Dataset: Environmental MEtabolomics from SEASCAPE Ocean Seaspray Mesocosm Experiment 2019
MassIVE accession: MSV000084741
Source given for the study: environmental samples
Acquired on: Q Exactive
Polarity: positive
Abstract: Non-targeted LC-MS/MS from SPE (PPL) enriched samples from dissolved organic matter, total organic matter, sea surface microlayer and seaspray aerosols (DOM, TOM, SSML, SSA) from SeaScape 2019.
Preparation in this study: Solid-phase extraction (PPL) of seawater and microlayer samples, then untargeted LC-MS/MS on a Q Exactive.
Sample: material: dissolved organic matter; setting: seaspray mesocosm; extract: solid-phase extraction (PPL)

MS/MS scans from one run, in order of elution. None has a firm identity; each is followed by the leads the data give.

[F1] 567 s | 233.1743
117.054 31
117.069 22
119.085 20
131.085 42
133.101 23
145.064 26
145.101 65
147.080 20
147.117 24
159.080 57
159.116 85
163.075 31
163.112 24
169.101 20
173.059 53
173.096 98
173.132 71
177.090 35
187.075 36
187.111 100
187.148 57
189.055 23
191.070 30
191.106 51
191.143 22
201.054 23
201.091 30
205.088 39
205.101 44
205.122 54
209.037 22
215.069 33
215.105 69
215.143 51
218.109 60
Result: By mass alone: 117.054 C5H9O3+.

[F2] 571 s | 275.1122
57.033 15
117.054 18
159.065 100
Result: Best ion formula, uncertain: C12H19O7+. (p = 0.57).
Candidates for C12H18O7 [M+H]+, with the chance of each: 9% 2,3-diacetyloxypropyl 4-oxopentanoate, CC(=O)CCC(=O)OCC(COC(C)=O)OC(C)=O | 8% CC(=O)CCC(=O)OC(COC(C)=O)COC(C)=O (in silico) | 83% none of these
Peaks: m/z 57.033 C3H5O+ | m/z 117.054 C5H9O3+ loss of C7H10O4 | m/z 159.065 C7H11O4+ loss of C5H8O3

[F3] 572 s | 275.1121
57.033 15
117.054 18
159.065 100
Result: Best ion formula, uncertain: C12H19O7+. (p = 0.57).
Candidates for C12H18O7 [M+H]+, with the chance of each: 9% 2,3-diacetyloxypropyl 4-oxopentanoate, CC(=O)CCC(=O)OCC(COC(C)=O)OC(C)=O | 8% CC(=O)CCC(=O)OC(COC(C)=O)COC(C)=O (in silico) | 83% none of these
Peaks: m/z 57.033 C3H5O+ | m/z 117.054 C5H9O3+ loss of C7H10O4 | m/z 159.065 C7H11O4+ loss of C5H8O3

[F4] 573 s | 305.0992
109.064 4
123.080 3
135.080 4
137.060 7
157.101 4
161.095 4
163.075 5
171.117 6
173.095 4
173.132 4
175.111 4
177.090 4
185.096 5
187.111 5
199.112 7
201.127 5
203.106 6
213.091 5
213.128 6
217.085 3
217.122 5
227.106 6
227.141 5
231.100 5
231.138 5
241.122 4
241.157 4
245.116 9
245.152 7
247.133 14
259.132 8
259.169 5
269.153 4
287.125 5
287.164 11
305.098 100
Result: Best ion formula, uncertain: C14H18NaO6+. A better scan would help confirm this.

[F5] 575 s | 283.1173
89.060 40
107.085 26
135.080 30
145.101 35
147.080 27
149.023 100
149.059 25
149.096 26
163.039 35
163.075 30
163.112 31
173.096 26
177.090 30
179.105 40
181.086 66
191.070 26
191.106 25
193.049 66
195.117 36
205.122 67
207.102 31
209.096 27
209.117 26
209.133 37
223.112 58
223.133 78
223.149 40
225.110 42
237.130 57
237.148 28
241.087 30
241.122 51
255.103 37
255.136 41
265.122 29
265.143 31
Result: Ion C14H19O6+, likely [M+H]+ of C14H18O6; structure open. (p = 0.76).
Peaks: m/z 89.060 C4H9O2+ loss of C10H10O4 | m/z 107.085 C8H11+ loss of C6H8O6 | m/z 135.080 C9H11O+ loss of C5H8O5 | m/z 145.101 C11H13+ loss of C3H6O6 | m/z 147.080 C10H11O+ loss of C4H8O5 | m/z 149.023 C8H5O3+ loss of C6H14O3 | m/z 149.059 C9H9O2+ loss of C5H10O4 | m/z 149.096 C10H13O+ loss of C4H6O5 | m/z 163.039 C9H7O3+ loss of C5H12O3 | m/z 163.075 C10H11O2+ loss of C4H8O4 | m/z 163.112 C11H15O+ loss of C3H4O5 | m/z 173.096 C12H13O+ loss of C2H6O5 | m/z 177.090 C11H13O2+ loss of C3H6O4 | m/z 179.105 C11H15O2+ loss of C3H4O4 | m/z 181.086 C10H13O3+ loss of C4H6O3 | m/z 191.070 C11H11O3+ loss of C3H8O3 | m/z 191.106 C12H15O2+ loss of C2H4O4 | m/z 193.049 C10H9O4+ loss of C4H10O2 | m/z 205.122 C13H17O2+ loss of CH2O4 | m/z 207.102 C12H15O3+ loss of C2H4O3 | m/z 209.117 C12H17O3+ loss of C2H2O3

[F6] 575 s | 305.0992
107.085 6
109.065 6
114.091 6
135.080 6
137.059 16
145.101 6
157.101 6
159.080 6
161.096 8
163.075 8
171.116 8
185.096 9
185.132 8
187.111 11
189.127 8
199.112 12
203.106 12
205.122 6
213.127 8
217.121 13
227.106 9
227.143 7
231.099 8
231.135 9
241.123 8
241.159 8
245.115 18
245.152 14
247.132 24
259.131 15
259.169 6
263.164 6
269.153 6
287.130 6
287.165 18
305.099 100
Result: Best ion formula, uncertain: C14H18NaO6+. This ion alone may not settle the call.

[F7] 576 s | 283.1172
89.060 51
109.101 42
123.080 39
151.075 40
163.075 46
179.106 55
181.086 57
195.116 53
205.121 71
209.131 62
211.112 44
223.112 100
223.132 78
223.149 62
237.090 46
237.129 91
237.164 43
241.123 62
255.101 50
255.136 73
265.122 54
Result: Best ion formula, uncertain: C14H19O6+. A better scan would help confirm this.

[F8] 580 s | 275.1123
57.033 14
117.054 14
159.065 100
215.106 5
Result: Best ion formula, uncertain: C12H19O7+. May be an in-source fragment. (p = 0.57).
Peaks: m/z 57.033 C3H5O+ | m/z 117.054 C5H9O3+ loss of C7H10O4 | m/z 159.065 C7H11O4+ loss of C5H8O3
